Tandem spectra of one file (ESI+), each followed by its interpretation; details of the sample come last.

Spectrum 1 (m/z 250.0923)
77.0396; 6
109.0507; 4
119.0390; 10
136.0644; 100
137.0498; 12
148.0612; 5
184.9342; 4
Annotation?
Ion C10H12N5O3+, likely [M+H]+ of C10H11N5O3; structure open. Observed at 1.1 min.
Candidates for C10H11N5O3 [M+H]+, with the chance of each: Nc1ncnc2c1ncn2C1OC(CO)C=C1O, p=0.10; Nc1ncnc2c1ncn2C1C=C(O)C(CO)O1 (in silico), p=0.06; Nc1ncnc2c1ncn2C1OC(CO)C2OC21, p=0.03; not listed, p=0.81
Fragment ions: 136.0644 C7H8N2O+•; 77.0396 C6H5+

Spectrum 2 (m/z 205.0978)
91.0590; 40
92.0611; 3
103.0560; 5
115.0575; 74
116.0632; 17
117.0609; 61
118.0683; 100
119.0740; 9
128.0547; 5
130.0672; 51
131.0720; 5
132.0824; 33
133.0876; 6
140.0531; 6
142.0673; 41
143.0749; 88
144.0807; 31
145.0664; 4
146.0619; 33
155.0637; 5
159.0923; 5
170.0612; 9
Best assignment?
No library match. Formula: undetermined. Precursor loses C2H5NO2 to 130.0672. Fragments with one fitting formula: 132.0824 C9H10N+. Observed at 2.3 min.

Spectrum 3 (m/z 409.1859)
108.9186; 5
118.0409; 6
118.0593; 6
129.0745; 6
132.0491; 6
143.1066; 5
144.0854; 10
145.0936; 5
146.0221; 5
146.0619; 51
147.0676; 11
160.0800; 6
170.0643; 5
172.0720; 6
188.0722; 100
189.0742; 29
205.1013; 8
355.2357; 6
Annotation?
Composition C22H25N4O4+; not identified further. Observed at 2.3 min.

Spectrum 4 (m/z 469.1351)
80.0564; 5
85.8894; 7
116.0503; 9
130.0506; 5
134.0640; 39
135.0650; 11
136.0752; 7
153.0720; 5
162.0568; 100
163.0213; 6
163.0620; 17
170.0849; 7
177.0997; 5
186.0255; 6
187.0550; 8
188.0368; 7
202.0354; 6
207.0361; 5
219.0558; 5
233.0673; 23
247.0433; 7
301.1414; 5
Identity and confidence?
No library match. Formula: undetermined. Fragments with one fitting formula: 130.0506 C5H8NO3+, 116.0503 C8H6N+. Observed at 2.5 min.

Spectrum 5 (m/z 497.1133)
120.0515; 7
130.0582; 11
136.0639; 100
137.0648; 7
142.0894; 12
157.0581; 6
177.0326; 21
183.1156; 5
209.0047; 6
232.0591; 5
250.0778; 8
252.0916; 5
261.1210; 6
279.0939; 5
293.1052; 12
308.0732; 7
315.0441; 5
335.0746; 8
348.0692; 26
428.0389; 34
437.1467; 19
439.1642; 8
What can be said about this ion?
Tentative composition C18H22N6O9P+. A better scan would help confirm this. Observed at 2.5 min.
Candidates for C18H21N6O9P [M+H]+, with the chance of each: 2-Amino-3-hydroxy-4-methylbenzoyl-AMP, Cc1ccc(C(=O)OP(=O)(O)OCC2OC(n3cnc4c(N)ncnc43)C(O)C2O)c(N)c1O, p=0.28; Cc1ncc(COP(=O)(O)OC2C(CO)OC(n3cnc4c(N)ncnc43)C2O)c(C=O)c1O, p=0.05; not listed, p=0.67

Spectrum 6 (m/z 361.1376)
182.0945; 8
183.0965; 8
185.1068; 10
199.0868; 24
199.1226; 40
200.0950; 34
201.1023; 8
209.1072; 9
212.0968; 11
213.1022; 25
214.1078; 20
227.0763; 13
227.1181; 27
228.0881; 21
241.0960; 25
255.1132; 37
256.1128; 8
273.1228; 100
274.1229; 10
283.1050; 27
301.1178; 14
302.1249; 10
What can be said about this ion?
Tentative composition C18H21N2O6+. Observed at 3.5 min.
Fragment ions: 301.1178 C16H17N2O4+; 283.1050 C13H17NO6+•; 273.1228 C15H17N2O3+; 255.1132 C15H15N2O2+; 241.0960 C11H15NO5+•; 228.0881 C10H14NO5+; 227.1181 C14H15N2O+; 214.1078 C10H16NO4+; 213.1022 C13H13N2O+; 209.1072 C14H13N2+; 201.1023 C12H13N2O+; 200.0950 C12H12N2O+•; 199.1226 C13H15N2+; 199.0868 C12H11N2O+

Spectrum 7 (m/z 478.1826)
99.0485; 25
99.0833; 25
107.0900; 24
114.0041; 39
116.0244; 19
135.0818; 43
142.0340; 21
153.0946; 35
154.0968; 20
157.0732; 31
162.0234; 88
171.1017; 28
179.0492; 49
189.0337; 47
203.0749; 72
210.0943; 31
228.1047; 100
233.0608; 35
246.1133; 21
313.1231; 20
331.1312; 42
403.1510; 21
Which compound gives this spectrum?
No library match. Formula: undetermined. Fragments with one fitting formula: 135.0818 C9H11O+. Observed at 3.7 min.

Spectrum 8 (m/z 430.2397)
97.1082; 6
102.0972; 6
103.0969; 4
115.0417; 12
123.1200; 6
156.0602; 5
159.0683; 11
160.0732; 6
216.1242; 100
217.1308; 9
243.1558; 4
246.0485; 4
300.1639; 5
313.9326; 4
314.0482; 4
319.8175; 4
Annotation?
Tentative composition C21H36NO8+. A better scan would help confirm this. Observed at 3.8 min.
Fragment ions: 216.1242 C10H18NO4+; 159.0683 C10H9NO+•; 115.0417 C8H5N+•

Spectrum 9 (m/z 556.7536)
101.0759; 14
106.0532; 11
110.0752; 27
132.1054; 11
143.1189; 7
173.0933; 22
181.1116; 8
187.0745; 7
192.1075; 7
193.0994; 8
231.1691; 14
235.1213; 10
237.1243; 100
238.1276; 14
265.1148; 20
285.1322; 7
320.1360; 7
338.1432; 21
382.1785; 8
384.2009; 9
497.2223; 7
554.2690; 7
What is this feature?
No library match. Formula: undetermined. Fragments with one fitting formula: 143.1189 C7H15N2O+. Observed at 3.9 min.

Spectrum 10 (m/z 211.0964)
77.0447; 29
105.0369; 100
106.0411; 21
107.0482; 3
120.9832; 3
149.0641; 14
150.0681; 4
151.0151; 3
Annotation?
Composition C11H15O4+; not identified further. A better scan would help confirm this. Much of the strong signal is not assigned to this ion. Observed at 4.0 min.

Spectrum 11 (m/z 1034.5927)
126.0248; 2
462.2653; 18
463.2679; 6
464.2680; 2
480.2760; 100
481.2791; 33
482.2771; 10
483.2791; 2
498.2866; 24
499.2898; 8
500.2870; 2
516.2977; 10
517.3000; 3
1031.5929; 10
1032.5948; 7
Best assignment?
Tentative composition C46H92N5O16S2+. This ion alone may not settle the call. Observed at 4.3 min.

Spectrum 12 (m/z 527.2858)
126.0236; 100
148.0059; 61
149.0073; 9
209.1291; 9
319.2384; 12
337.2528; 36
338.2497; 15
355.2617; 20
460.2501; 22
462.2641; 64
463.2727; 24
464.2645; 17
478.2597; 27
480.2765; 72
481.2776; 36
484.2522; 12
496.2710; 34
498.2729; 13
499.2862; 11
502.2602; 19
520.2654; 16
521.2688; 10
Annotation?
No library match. Formula: undetermined. Precursor loses CH2O2 + H2O to 463.2727. Observed at 4.3 min.

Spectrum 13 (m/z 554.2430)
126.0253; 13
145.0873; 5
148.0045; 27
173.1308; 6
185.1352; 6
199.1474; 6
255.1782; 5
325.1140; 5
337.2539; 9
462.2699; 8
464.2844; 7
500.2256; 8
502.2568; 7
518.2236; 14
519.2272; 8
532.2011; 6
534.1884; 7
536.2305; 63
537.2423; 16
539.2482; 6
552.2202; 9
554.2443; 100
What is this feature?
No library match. Formula: undetermined. Fragments with one fitting formula: 145.0873 C7H13O3+. Observed at 4.3 min.

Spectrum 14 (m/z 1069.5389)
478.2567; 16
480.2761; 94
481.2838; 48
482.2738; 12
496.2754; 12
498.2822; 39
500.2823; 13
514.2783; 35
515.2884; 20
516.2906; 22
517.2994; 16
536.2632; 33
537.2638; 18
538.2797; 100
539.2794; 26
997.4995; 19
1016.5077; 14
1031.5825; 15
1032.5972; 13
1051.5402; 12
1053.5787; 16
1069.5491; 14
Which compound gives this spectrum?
Tentative composition C52H90KN2O14S2+. This ion alone may not settle the call. Observed at 4.3 min.
Fragment ions: 1069.5491 C52H90KN2O14S2+ precursor; 1051.5402 C52H88KN2O13S2+; 1016.5077 C52H83KNO12S2+; 997.4995 C48H82KN2O13S2+

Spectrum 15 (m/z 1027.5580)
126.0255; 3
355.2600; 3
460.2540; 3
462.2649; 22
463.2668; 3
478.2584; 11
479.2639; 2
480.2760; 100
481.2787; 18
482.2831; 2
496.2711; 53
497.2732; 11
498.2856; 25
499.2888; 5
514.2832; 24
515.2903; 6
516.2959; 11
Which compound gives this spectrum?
Tentative composition C52H87N2O14S2+. This ion alone may not settle the call. Observed at 4.4 min.
Fragment ions: 462.2649 C29H36NO4+

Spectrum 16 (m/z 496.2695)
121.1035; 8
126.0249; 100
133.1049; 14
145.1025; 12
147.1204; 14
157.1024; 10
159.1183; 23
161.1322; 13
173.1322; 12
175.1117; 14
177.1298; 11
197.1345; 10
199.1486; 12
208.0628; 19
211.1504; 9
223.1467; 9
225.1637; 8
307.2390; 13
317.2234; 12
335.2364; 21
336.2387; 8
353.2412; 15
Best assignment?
Ion C26H42NO6S+, likely [M+H]+ of C26H41NO6S; structure open. Likely class: Steroids and steroid derivatives. Observed at 4.4 min.
Fragment ions: 353.2412 C20H35NO2S+•; 335.2364 C24H31O+; 225.1637 C17H21+; 211.1504 C16H19+; 199.1486 C15H19+; 197.1345 C15H17+; 175.1117 C12H15O+; 173.1322 C13H17+; 161.1322 C12H17+; 159.1183 C12H15+; 157.1024 C12H13+; 147.1204 C8H19S+; 145.1025 C11H13+; 133.1049 C7H17S+

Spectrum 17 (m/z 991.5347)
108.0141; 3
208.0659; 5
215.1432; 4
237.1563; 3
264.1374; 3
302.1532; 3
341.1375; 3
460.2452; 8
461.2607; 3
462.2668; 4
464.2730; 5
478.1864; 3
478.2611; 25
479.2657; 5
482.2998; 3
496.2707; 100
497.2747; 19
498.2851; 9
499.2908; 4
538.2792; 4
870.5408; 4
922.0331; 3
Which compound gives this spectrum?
Tentative composition C52H83N2O12S2+. Likely class: Steroids and steroid derivatives. This ion alone may not settle the call. Observed at 4.5 min.
Fragment ions: 208.0659 C7H14NO4S+

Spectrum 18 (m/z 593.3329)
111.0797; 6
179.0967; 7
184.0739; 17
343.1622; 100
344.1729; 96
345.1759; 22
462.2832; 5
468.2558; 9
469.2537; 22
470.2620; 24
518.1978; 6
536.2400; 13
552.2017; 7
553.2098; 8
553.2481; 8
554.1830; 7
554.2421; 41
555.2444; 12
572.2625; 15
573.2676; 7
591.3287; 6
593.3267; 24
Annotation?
Ion C33H45N4O6+, likely [M+H]+ of C33H44N4O6; structure open. Likely class: Tetrapyrroles and derivatives. Observed at 4.5 min.
Candidates for C33H44N4O6 [M+H]+, with the chance of each: Urobilinogen, CCC1=C(C)C(Cc2[nH]c(Cc3[nH]c(CC4NC(=O)C(C)=C4CC)c(C)c3CCC(=O)O)c(CCC(=O)O)c2C)NC1=O, p=0.49; CCC=C(C)C(Cc1[nH]c(C=C2N=C(CC3NC(=O)C(C)=C3CC)C(C)=C2CCC(=O)O)c(CCC(=O)O)c1C)NC=O, p=0.03; not listed, p=0.48
Fragment ions: 469.2537 C30H33N2O3+; 468.2558 C31H34NO3+; 344.1729 C19H24N2O4+•; 343.1622 C14H23N4O6+; 184.0739 C9H12O4+•

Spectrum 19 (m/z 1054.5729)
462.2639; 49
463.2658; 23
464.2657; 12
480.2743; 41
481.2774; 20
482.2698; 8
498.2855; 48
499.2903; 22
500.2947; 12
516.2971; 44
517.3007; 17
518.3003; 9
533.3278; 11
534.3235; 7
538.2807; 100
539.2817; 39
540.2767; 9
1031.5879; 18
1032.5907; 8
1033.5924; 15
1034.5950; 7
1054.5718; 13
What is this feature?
Composition C52H90N2NaO14S2+; not identified further. What was isolated is the M+1 isotope of that ion. Observed at 4.7 min.

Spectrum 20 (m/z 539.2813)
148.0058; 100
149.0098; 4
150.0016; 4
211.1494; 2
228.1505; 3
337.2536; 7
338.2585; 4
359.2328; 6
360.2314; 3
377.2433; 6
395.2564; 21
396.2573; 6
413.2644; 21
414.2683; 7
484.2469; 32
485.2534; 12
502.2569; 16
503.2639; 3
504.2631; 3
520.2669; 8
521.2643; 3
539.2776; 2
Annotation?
Composition C26H45NNaO7S+; not identified further. What was isolated is the M+1 isotope of that ion. Observed at 4.7 min.

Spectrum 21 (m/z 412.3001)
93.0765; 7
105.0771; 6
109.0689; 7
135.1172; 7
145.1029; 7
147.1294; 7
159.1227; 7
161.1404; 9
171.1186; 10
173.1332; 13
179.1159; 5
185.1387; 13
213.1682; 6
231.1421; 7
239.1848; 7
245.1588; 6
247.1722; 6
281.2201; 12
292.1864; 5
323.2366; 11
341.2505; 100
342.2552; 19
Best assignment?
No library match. Formula: undetermined. Fragments with one fitting formula: 173.1332 C13H17+, 171.1186 C13H15+, 161.1404 C6H17N4O+, 135.1172 C10H15+. Observed at 5.0 min.

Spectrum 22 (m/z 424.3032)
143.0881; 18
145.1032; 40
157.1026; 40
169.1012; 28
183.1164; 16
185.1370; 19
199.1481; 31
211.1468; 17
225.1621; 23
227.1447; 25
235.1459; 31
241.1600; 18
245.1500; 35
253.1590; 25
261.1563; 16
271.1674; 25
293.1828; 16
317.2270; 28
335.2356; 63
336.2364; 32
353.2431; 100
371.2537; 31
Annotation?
Composition C24H42NO5+; not identified further. A better scan would help confirm this. Much of the strong signal is not assigned to this ion. Observed at 5.1 min.

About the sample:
Species: Mus musculus
MS platform: maXis 4G
Study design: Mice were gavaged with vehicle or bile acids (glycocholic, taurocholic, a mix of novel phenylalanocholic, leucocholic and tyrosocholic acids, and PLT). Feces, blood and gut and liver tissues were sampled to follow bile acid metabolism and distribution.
Preparation in this study: Samples extracted with methanol-water (7:3) with sulfadimethoxine internal standard; reverse phase C18 LC-MS on a maXis qTOF, positive electrospray.
This injection: material: blood; treatment: taurocholic acid gavage; extract: methanol-water (7:3)
Study: Bile acids gavage experiment
Keywords: bile acids, mice
